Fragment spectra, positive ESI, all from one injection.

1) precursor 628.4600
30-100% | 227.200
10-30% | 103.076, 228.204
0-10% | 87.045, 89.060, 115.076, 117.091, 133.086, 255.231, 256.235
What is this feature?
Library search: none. No confident formula. Low-mass fragments fit 117.091 C6H13O2+, 103.076 C5H11O2+. tR 1928 s.

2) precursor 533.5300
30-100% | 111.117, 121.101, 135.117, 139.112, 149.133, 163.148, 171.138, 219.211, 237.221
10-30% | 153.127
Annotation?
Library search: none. No confident formula. Low-mass fragments fit 149.133 C11H17+, 135.117 C10H15+, 121.101 C9H13+. tR 1928 s.

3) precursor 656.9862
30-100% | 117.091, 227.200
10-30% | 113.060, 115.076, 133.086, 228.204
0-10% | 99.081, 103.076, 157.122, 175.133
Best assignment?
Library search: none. No confident formula. Low-mass fragments fit 117.091 C6H13O2+, 115.076 C6H11O2+, 113.060 C6H9O2+. tR 1928 s.

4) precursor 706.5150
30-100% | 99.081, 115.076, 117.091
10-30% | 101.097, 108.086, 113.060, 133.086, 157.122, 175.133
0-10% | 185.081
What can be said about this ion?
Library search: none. No confident formula. Low-mass fragments fit 117.091 C6H13O2+, 115.076 C6H11O2+, 99.081 C6H11O+. tR 1929 s.

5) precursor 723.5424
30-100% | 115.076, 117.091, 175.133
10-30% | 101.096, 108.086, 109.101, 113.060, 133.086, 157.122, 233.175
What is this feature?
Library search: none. No confident formula. Low-mass fragments fit 117.091 C6H13O2+, 115.076 C6H11O2+, 113.060 C6H9O2+. tR 1930 s.

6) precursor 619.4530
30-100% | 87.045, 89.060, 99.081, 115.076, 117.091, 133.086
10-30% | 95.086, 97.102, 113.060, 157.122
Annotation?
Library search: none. No confident formula. Low-mass fragments fit 117.091 C6H13O2+, 89.060 C4H9O2+, 87.045 C4H7O2+. tR 1930 s.

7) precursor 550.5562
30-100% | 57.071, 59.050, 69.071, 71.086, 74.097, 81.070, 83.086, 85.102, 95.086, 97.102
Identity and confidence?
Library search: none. No confident formula. Low-mass fragments fit 83.086 C6H11+, 71.086 C5H11+, 57.071 C4H9+. tR 1931 s.

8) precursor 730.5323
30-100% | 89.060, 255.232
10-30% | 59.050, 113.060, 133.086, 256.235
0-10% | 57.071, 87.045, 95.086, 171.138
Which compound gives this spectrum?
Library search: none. No confident formula. Low-mass fragments fit 113.060 C6H9O2+, 89.060 C4H9O2+, 59.050 C3H7O+. tR 1931 s.

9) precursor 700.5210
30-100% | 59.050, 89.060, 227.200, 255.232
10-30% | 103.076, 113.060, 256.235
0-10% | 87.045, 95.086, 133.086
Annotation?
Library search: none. No confident formula. Low-mass fragments fit 103.076 C5H11O2+, 89.060 C4H9O2+, 59.050 C3H7O+. tR 1932 s.

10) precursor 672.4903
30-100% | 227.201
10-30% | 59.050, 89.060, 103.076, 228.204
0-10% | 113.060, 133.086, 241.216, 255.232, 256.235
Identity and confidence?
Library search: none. No confident formula. Low-mass fragments fit 103.076 C5H11O2+, 89.060 C4H9O2+, 59.050 C3H7O+. tR 1932 s.

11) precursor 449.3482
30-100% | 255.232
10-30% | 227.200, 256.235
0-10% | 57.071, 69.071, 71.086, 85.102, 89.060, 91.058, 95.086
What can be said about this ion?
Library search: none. No confident formula. Low-mass fragments fit 89.060 C4H9O2+, 71.086 C5H11+, 57.071 C4H9+. tR 1932 s.

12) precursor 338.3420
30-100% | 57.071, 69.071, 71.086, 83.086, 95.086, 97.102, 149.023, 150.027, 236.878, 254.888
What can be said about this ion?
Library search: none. No confident formula. Low-mass fragments fit 83.086 C6H11+, 69.071 C5H9+, 57.071 C4H9+. tR 1932 s.

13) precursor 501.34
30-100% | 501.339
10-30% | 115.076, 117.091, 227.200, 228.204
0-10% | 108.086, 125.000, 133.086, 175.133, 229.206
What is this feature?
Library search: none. No confident formula. Low-mass fragments fit 117.091 C6H13O2+, 115.076 C6H11O2+. tR 1933 s.

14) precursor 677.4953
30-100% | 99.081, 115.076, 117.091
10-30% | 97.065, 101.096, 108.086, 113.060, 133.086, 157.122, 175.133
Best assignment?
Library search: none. No confident formula. Low-mass fragments fit 117.091 C6H13O2+, 115.076 C6H11O2+, 99.081 C6H11O+. tR 1934 s.

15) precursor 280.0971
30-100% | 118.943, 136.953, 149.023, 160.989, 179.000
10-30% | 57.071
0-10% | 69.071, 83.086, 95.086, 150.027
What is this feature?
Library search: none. No confident formula. Low-mass fragments fit 95.086 C7H11+, 69.071 C5H9+, 57.071 C4H9+. tR 1936 s.

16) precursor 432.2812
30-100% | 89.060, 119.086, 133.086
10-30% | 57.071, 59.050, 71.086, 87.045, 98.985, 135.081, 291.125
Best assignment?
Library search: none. No confident formula. Low-mass fragments fit 119.086 C9H11+, 89.060 C4H9O2+, 59.050 C3H7O+. tR 1937 s.

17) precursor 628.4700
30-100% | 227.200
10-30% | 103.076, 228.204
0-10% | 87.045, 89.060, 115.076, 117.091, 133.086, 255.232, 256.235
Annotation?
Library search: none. No confident formula. Low-mass fragments fit 117.091 C6H13O2+, 103.076 C5H11O2+, 89.060 C4H9O2+. tR 1939 s.

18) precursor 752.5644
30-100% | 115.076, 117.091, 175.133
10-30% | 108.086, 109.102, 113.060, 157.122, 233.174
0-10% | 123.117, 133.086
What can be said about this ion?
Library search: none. No confident formula. Low-mass fragments fit 115.076 C6H11O2+, 113.060 C6H9O2+, 109.102 C8H13+. tR 1940 s.

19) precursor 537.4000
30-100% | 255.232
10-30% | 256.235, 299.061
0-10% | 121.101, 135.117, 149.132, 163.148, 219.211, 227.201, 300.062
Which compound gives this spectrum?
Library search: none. No confident formula. Low-mass fragments fit 149.132 C11H17+, 135.117 C10H15+, 121.101 C9H13+. tR 1940 s.

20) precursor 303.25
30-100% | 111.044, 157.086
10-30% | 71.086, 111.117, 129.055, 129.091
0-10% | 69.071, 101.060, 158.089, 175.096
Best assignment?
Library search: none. No confident formula. Low-mass fragments fit 101.060 C5H9O2+, 71.086 C5H11+, 69.071 C5H9+. tR 1940 s.

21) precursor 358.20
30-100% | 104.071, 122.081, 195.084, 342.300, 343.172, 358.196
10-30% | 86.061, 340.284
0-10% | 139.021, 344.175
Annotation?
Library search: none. No confident formula. Low-mass fragments fit 122.081 C4H12NO3+, 104.071 C4H10NO2+, 86.061 C4H8NO+. tR 1942 s.

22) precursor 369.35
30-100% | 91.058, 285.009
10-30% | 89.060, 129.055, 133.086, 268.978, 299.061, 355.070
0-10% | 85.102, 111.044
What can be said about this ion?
Likely siloxane background ion. This scan alone may not settle the call. tR 1942 s.

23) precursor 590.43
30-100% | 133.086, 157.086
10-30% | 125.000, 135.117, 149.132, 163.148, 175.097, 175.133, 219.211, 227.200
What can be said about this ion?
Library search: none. No confident formula. Low-mass fragments fit 149.132 C11H17+, 135.117 C10H15+. tR 1944 s.

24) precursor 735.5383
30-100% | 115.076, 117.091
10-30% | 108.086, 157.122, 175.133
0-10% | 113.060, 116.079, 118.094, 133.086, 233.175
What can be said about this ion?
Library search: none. No confident formula. Low-mass fragments fit 117.091 C6H13O2+, 115.076 C6H11O2+, 113.060 C6H9O2+. tR 1945 s.

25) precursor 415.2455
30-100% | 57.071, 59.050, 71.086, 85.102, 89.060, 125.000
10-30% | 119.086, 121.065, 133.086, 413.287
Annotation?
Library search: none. No confident formula. Low-mass fragments fit 89.060 C4H9O2+, 71.086 C5H11+, 59.050 C3H7O+. tR 1947 s.

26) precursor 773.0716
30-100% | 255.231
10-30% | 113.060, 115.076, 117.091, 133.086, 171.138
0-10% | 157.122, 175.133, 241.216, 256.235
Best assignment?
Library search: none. No confident formula. Low-mass fragments fit 115.076 C6H11O2+, 113.060 C6H9O2+. tR 1947 s.

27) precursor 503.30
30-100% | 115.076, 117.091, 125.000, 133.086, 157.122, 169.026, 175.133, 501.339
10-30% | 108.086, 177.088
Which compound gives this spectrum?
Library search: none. No confident formula. Low-mass fragments fit 117.091 C6H13O2+, 115.076 C6H11O2+. tR 1948 s.

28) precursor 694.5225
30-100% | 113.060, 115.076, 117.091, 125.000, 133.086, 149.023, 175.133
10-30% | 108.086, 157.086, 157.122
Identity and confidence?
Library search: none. No confident formula. Low-mass fragments fit 117.091 C6H13O2+, 115.076 C6H11O2+, 113.060 C6H9O2+. tR 1948 s.

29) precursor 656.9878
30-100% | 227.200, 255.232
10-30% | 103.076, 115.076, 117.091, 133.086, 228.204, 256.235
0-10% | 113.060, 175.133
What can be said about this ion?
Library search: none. No confident formula. Low-mass fragments fit 117.091 C6H13O2+, 115.076 C6H11O2+, 103.076 C5H11O2+. tR 1950 s.

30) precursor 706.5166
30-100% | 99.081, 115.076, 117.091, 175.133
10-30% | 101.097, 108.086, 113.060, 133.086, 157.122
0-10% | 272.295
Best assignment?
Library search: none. No confident formula. Low-mass fragments fit 117.091 C6H13O2+, 115.076 C6H11O2+, 99.081 C6H11O+. tR 1951 s.

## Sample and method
Organism or sample type: Theonella swinhoei
Instrument: Q Exactive
Preparation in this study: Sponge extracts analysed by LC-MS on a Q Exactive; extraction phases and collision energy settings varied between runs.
Dataset: Theonella swinhoei (white chemotype)
